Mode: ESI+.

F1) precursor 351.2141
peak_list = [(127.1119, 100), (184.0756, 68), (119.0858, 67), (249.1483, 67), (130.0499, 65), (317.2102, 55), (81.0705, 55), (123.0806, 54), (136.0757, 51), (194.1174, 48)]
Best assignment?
Low-mass fragments fit 136.0757 C8H10NO+, 130.0499 C5H8NO3+, 127.1119 C8H15O+, 123.0806 C8H11O+, 119.0858 C9H11+, 81.0705 C6H9+. Often a marker: 136.0757 (tyrosine immonium); isomers are possible. Formula: undetermined. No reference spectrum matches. Eluted at 587 s.

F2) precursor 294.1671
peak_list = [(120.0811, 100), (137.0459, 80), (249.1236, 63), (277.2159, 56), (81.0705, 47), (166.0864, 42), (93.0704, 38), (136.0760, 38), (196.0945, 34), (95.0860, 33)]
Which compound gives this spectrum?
Low-mass fragments fit 137.0459 C5H5N4O+, 95.0860 C7H11+, 93.0704 C7H9+, 81.0705 C6H9+. Formula: undetermined. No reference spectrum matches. Eluted at 558 s.

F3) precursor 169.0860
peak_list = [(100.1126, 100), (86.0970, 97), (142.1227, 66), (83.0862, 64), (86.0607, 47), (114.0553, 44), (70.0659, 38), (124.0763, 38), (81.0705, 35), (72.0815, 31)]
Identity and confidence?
Losses from the precursor: C3H2O3 to 83.0862. Low-mass fragments fit 124.0763 C7H10NO+, 114.0553 C5H8NO2+, 83.0862 C6H11+, 81.0705 C6H9+. Formula: undetermined. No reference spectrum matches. Eluted at 533 s.

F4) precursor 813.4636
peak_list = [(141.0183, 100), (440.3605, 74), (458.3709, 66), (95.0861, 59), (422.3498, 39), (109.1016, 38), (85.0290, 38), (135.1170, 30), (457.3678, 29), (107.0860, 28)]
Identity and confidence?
Low-mass fragments fit 135.1170 C10H15+, 109.1016 C8H13+, 107.0860 C8H11+, 95.0861 C7H11+, 85.0290 C4H5O2+. Formula: undetermined. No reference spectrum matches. Eluted at 585 s.

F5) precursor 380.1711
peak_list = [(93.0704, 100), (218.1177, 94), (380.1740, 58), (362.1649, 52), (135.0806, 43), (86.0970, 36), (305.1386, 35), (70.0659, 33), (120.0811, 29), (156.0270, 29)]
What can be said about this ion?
Low-mass fragments fit 135.0806 C9H11O+, 120.0811 C8H10N+, 93.0704 C7H9+, 86.0970 C5H12N+, 70.0659 C4H8N+. Often a marker: 120.0811 (phenylalanine immonium), 86.0970 (leucine or isoleucine immonium), 70.0659 (proline immonium); isomers are possible. Formula: undetermined. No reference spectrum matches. Eluted at 545 s.

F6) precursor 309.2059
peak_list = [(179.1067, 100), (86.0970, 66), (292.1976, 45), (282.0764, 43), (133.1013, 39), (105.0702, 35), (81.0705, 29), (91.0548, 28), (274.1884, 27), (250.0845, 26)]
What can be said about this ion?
Low-mass fragments fit 133.1013 C10H13+, 105.0702 C8H9+, 91.0548 C7H7+, 86.0970 C5H12N+, 81.0705 C6H9+. Often a marker: 91.0548 (benzyl or tropylium), 86.0970 (leucine or isoleucine immonium); isomers are possible. Formula: undetermined. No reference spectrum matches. Eluted at 582 s.

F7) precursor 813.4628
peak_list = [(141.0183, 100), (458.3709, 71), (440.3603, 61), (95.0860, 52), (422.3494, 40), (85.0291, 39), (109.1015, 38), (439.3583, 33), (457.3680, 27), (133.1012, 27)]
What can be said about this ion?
Low-mass fragments fit 133.1012 C10H13+, 109.1015 C8H13+, 95.0860 C7H11+, 85.0291 C4H5O2+. Formula: undetermined. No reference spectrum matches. Eluted at 579 s.

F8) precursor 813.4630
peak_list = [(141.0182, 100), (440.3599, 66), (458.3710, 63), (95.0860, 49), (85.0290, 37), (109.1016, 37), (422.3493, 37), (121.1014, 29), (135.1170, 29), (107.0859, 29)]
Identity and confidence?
Low-mass fragments fit 135.1170 C10H15+, 121.1014 C9H13+, 109.1016 C8H13+, 107.0859 C8H11+, 95.0860 C7H11+, 85.0290 C4H5O2+. Formula: undetermined. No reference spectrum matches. Eluted at 577 s.

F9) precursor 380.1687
peak_list = [(93.0704, 100, "C7H9+"), (218.1176, 95, "C13H16NO2+"), (380.1720, 75, "C19H26NO7+ (precursor)"), (135.0806, 50, "C9H11O+"), (305.1385, 37, "C17H21O5+ loss of C2H5NO2"), (362.1606, 36, "C19H24NO6+ loss of H2O"), (219.1128, 30), (236.1281, 29, "C13H18NO3+"), (70.0295, 29, "C3H4NO+"), (70.0659, 29, "C4H8N+")]
Which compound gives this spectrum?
Ion formula probably C19H26NO7+. A better scan would help confirm this. Estimated probability 0.80. Eluted at 556 s.

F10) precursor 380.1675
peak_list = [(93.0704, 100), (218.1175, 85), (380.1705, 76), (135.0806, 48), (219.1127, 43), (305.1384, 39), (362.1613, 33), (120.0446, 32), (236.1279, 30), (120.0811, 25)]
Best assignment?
Low-mass fragments fit 135.0806 C9H11O+, 120.0811 C8H10N+, 93.0704 C7H9+. Often a marker: 120.0811 (phenylalanine immonium); isomers are possible. Tentative formulas, best first: C17H27NNaO7+, score 0.15. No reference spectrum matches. Eluted at 557 s.

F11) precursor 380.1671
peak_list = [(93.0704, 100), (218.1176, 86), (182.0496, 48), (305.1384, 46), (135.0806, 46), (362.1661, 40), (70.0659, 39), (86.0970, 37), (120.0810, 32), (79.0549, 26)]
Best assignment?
Low-mass fragments fit 135.0806 C9H11O+, 120.0810 C8H10N+, 93.0704 C7H9+, 86.0970 C5H12N+, 79.0549 C6H7+, 70.0659 C4H8N+. Often a marker: 120.0810 (phenylalanine immonium), 86.0970 (leucine or isoleucine immonium), 70.0659 (proline immonium); isomers are possible. Formula: undetermined. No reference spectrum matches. Eluted at 543 s.

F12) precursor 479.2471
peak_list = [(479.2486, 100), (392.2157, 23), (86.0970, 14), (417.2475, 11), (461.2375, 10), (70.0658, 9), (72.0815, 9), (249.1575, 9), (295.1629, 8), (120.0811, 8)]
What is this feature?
Losses from the precursor: H2O to 461.2375. Low-mass fragments fit 120.0811 C8H10N+, 86.0970 C5H12N+, 72.0815 C4H10N+, 70.0658 C4H8N+. Often a marker: 120.0811 (phenylalanine immonium), 70.0658 (proline immonium); isomers are possible. Tentative formulas, best first: C21H36N4NaO7+, score 0.23. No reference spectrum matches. Eluted at 555 s.

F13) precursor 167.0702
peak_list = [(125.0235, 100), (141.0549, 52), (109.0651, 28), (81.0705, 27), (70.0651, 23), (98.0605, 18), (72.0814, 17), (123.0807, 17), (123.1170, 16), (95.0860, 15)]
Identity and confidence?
Losses from the precursor: C3H6 to 125.0235, CO2 to 123.0807, C3H2O3 to 81.0705. Low-mass fragments fit 141.0549 C7H9O3+, 125.0235 C6H5O3+, 123.0807 C8H11O+, 109.0651 C7H9O+, 98.0605 C5H8NO+, 95.0860 C7H11+, 81.0705 C6H9+. Formula: undetermined. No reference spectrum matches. Eluted at 539 s.

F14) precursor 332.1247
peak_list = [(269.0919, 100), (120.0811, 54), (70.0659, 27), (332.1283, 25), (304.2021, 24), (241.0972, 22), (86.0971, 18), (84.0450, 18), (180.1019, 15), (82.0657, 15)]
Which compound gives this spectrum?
Tentative formulas, best first: C16H18N3O5+, score 0.80. If right, neutral C16H17N3O5, [M+H]+. Under C16H18N3O5+: main product ions: 269.0919 C15H13N2O3+, 241.0972 C14H13N2O2+, 180.1019 C10H14NO2+, 120.0811 C8H10N+, 86.0971 C5H12N+, 84.0450 C4H6NO+, 82.0657 C5H8N+, 70.0659 C4H8N+. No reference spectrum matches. Eluted at 539 s.

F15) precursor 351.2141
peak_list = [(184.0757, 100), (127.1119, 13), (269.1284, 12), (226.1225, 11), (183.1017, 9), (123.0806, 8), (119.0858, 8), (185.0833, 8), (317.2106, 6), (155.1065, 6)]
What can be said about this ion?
Low-mass fragments fit 127.1119 C8H15O+, 123.0806 C8H11O+, 119.0858 C9H11+. Formula: undetermined. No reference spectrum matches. Eluted at 588 s.

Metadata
Acquired on: Q Exactive
Extract: methanol
Medium: SY
Run type: medium control
Title: Comparative genomics metabolomics analysis of Streptomyces species
